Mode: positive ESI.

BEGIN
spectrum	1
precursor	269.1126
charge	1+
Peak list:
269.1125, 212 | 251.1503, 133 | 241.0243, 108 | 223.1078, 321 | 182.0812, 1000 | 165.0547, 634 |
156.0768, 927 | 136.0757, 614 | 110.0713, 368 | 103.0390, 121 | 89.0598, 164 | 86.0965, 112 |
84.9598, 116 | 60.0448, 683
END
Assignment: Tentatively Ser-Tyr, NC(CO)C(=O)NC(Cc1ccc(O)cc1)C(=O)O or a related isomer (C12H16N2O5, [M+H]+). Likely class: Carboxylic acids and derivatives. Confidence 0.54. It comes off at 0.5 min.
Peak formulas, by exact mass: m/z 269.1125 C12H17N2O5+ precursor; m/z 223.1078 C11H15N2O3+ (loss of CH2O2); m/z 182.0812 C9H12NO3+ (loss of C3H5NO2); m/z 165.0547 C9H9O3+ (loss of C3H8N2O2); m/z 136.0757 C8H10NO+ (loss of C4H7NO4); m/z 103.0390 C4H7O3+ (loss of C8H10N2O2); m/z 89.0598 C4H9O2+ (loss of C8H8N2O3); m/z 86.0965 C5H12N+ (loss of C7H5NO5); m/z 60.0448 C2H6NO+
Candidates for C12H16N2O5 [M+H]+, with the chance of each: Ser-Tyr, NC(CO)C(=O)NC(Cc1ccc(O)cc1)C(=O)O, p=0.54; none of these, p=0.46

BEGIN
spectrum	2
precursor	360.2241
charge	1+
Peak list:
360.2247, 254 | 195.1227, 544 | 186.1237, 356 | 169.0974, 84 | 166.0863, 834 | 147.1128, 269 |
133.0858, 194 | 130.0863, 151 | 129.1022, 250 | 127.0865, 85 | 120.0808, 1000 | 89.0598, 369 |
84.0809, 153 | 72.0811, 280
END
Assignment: Ion C15H30N5O5+, likely [M+H]+ of C15H29N5O5; structure open. Confidence 0.75. It comes off at 0.5 min.
Peak formulas, by exact mass: m/z 360.2247 C15H30N5O5+ precursor; m/z 195.1227 C8H19O5+ (loss of C7H11N5); m/z 186.1237 C8H16N3O2+ (loss of C7H14N2O3); m/z 169.0974 C8H13N2O2+ (loss of C7H17N3O3); m/z 166.0863 C9H12NO2+ (loss of C6H18N4O3); m/z 147.1128 C6H15N2O2+; m/z 130.0863 C6H12NO2+; m/z 129.1022 C6H13N2O+; m/z 127.0865 C6H11N2O+; m/z 120.0808 C8H10N+; m/z 89.0598 C4H9O2+; m/z 84.0809 C5H10N+; m/z 72.0811 C4H10N+
Candidates for C15H29N5O5 [M+H]+, with the chance of each: Asn-Val-Lys, CC(C)C(NC(=O)C(N)CC(N)=O)C(=O)NC(CCCCN)C(=O)O, p=0.06; valylasparagyllysine, CC(C)C(N)C(=O)NC(CC(N)=O)C(=O)NC(CCCCN)C(=O)O, p=0.04; none of these, p=0.90

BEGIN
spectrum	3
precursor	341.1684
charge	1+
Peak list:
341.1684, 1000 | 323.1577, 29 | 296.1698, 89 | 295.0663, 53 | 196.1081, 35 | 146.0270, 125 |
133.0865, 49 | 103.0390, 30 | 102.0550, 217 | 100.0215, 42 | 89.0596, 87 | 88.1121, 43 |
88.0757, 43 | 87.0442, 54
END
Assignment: Losses from the precursor: H2O to 323.1577. Low-mass fragments fit 103.0390 C4H7O3+, 102.0550 C4H8NO2+, 89.0596 C4H9O2+, 88.1121 C5H14N+, 88.0757 C4H10NO+, 87.0442 C4H7O2+. Commonly read as 89.0596 (polyethylene glycol unit), though other structures fit. No confident formula. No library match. It comes off at 0.8 min.

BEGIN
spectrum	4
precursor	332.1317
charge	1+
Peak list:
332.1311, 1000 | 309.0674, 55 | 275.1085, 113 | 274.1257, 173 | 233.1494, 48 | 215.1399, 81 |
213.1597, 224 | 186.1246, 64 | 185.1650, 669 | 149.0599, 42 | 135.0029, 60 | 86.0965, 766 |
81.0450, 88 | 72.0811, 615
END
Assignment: Low-mass fragments fit 86.0965 C5H12N+, 81.0450 C4H5N2+, 72.0811 C4H10N+. Commonly read as 86.0965 (leucine or isoleucine immonium), though other structures fit. No confident formula. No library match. It comes off at 0.9 min.

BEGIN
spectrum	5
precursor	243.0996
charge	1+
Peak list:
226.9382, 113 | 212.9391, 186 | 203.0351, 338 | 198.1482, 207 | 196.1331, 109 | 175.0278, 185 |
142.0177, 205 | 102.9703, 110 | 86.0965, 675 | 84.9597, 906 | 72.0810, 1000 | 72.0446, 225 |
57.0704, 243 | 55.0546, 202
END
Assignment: Low-mass fragments fit 86.0965 C5H12N+, 72.0810 C4H10N+, 72.0446 C3H6NO+, 57.0704 C4H9+, 55.0546 C4H7+. Commonly read as 86.0965 (leucine or isoleucine immonium), though other structures fit. No confident formula. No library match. It comes off at 1.5 min.

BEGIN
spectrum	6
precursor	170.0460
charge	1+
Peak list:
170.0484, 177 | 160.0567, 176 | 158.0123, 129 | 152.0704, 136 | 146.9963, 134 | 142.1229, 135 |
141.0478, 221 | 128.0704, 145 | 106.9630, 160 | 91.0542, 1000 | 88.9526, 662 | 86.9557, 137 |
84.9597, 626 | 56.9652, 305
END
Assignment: Low-mass fragments fit 91.0542 C7H7+. Commonly read as 91.0542 (benzyl or tropylium), though other structures fit. No confident formula. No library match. It comes off at 1.5 min.

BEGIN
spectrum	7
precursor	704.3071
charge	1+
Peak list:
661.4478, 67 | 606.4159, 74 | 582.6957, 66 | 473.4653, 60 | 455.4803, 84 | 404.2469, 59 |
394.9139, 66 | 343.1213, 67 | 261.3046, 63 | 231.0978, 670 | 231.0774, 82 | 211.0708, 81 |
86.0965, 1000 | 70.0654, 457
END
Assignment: Low-mass fragments fit 86.0965 C5H12N+, 70.0654 C4H8N+. Commonly read as 86.0965 (leucine or isoleucine immonium), 70.0654 (proline immonium), though other structures fit. No confident formula. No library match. It comes off at 1.8 min.

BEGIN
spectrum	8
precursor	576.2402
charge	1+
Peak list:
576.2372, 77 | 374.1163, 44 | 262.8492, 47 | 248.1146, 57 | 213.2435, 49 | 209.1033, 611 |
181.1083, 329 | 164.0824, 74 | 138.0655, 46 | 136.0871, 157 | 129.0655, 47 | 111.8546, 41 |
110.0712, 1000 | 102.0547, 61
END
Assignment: Ion formula probably C25H34N7O9+. Confidence 0.53. It comes off at 1.9 min.
Peak formulas, by exact mass: m/z 576.2372 C25H34N7O9+ precursor; m/z 164.0824 C8H10N3O+; m/z 138.0655 C6H8N3O+; m/z 136.0871 C7H10N3+; m/z 129.0655 C5H9N2O2+; m/z 110.0712 C5H8N3+; m/z 102.0547 C4H8NO2+
Candidates for C25H33N7O9 [M+H]+, with the chance of each: CC(NC(=O)C(Cc1cnc[nH]1)NC(=O)C(N)CCC(=O)O)C(=O)NCC(=O)NC(Cc1ccc(O)cc1)C(=O)O (in silico), p=0.10; none of these, p=0.90

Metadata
Organism or sample type: Homo sapiens
Instrument: Q Exactive
Study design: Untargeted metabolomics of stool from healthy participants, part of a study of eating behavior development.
Sample metadata: material: stool; extract: ethanol-water (9:1); method: C18 RP-UHPLC, Q Exactive, positive mode; clinical group: healthy
Project: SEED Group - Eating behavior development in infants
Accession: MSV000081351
